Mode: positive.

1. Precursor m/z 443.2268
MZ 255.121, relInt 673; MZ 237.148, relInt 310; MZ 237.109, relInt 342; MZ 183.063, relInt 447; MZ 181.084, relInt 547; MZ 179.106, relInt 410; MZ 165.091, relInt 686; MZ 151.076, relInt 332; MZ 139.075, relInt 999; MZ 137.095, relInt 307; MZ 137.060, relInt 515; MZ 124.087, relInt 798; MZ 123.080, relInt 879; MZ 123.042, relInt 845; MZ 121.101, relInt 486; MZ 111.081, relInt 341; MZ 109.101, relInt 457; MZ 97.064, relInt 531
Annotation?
Ion formula probably C20H36NaO9+. This scan alone may not settle the call. Confidence 0.69. RT 10.6 min.
Peaks: 97.064 C6H9O+; 109.101 C8H13+; 111.081 C7H11O+; 121.101 C9H13+; 137.095 C9H13O+; 139.075 C8H11O2+; 165.091 C10H13O2+; 179.106 C11H15O2+; 183.063 C7H12NaO4+; 237.148 C14H21O3+

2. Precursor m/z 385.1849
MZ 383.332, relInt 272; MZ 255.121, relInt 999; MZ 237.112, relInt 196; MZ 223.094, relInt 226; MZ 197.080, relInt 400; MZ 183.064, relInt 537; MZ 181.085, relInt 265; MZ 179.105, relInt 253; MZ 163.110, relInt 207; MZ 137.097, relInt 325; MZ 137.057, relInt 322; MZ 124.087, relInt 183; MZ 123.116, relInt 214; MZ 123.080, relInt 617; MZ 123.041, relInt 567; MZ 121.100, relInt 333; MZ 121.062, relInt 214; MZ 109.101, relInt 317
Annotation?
Ion formula probably C17H30NaO8+. Another ion of the same compound would help confirm this. Confidence 0.52. RT 10.5 min.
Peaks: 109.101 C8H13+; 121.062 C6H10NaO+; 121.100 C9H13+; 123.116 C9H15+; 137.097 C9H13O+; 163.110 C11H15O+; 183.064 C9H11O4+; 223.094 C10H16NaO4+

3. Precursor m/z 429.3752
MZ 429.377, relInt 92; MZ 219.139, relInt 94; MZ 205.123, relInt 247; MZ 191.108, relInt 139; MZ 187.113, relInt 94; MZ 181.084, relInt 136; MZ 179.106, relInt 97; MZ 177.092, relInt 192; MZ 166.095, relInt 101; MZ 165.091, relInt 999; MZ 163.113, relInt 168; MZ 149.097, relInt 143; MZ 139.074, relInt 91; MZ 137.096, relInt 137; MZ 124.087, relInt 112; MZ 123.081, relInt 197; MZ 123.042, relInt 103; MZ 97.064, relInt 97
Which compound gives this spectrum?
Ion formula probably C29H49O2+. This scan alone may not settle the call. Confidence 0.56. RT 10.4 min.
Peaks: 97.064 C6H9O+; 137.096 C9H13O+; 165.091 C10H13O2+; 179.106 C11H15O2+; 205.123 C13H17O2+; 219.139 C14H19O2+

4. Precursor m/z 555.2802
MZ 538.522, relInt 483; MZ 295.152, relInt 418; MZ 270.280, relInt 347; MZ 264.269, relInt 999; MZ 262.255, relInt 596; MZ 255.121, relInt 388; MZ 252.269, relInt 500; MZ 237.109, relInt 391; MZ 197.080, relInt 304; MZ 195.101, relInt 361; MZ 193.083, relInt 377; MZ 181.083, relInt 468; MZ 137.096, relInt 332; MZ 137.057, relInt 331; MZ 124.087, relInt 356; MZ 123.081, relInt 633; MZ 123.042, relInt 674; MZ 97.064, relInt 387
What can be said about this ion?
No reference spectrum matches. No confident formula. RT 10.6 min.

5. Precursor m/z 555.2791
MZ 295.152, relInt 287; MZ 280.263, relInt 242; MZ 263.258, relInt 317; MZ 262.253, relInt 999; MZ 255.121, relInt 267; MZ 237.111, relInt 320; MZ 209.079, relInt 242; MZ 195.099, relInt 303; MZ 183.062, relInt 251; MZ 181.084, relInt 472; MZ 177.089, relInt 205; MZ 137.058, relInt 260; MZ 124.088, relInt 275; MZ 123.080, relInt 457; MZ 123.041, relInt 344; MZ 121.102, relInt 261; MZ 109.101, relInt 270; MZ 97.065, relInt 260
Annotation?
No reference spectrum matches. No confident formula. Small ions: 109.101 C8H13+, 97.065 C6H9O+. RT 10.5 min.

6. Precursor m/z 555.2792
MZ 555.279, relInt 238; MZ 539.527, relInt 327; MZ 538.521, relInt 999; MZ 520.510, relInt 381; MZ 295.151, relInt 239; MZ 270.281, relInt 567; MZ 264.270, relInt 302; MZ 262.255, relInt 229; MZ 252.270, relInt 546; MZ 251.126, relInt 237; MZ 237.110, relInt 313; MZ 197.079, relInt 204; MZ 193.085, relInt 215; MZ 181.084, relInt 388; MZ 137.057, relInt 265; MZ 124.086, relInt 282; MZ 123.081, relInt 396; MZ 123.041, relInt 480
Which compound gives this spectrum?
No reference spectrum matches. No confident formula. Small ions: 124.086 C6H10N3+. RT 10.6 min.

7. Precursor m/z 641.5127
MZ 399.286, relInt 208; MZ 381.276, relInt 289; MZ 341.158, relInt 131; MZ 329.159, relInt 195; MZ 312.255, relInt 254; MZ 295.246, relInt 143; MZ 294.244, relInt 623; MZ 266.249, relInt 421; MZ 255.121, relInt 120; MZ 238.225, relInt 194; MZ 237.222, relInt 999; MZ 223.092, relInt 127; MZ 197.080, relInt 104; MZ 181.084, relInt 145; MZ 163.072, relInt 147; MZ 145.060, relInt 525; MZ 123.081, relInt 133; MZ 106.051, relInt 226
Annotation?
Ion formula C36H69N2O7+; adduct and structure open. RT 10.5 min.

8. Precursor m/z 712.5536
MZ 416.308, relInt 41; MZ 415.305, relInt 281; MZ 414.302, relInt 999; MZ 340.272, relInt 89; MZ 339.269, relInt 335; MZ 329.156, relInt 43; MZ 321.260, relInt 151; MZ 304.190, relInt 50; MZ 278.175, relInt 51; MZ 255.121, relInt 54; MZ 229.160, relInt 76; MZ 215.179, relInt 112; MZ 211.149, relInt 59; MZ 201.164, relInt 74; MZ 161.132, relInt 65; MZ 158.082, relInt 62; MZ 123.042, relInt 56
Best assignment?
Ion formula C44H74NO6+; adduct and structure open. This scan alone may not settle the call. RT 10.4 min.

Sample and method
Species named by the depositors: Homo sapiens
Mass spectrometer: maXis
Preparation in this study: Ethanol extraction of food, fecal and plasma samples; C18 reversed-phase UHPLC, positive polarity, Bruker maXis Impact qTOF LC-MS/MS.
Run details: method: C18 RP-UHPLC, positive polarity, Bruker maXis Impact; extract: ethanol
Study: CIAO C18-LC-MS/MS Positive Polarity
Tags: fecal, plasma, food
MassIVE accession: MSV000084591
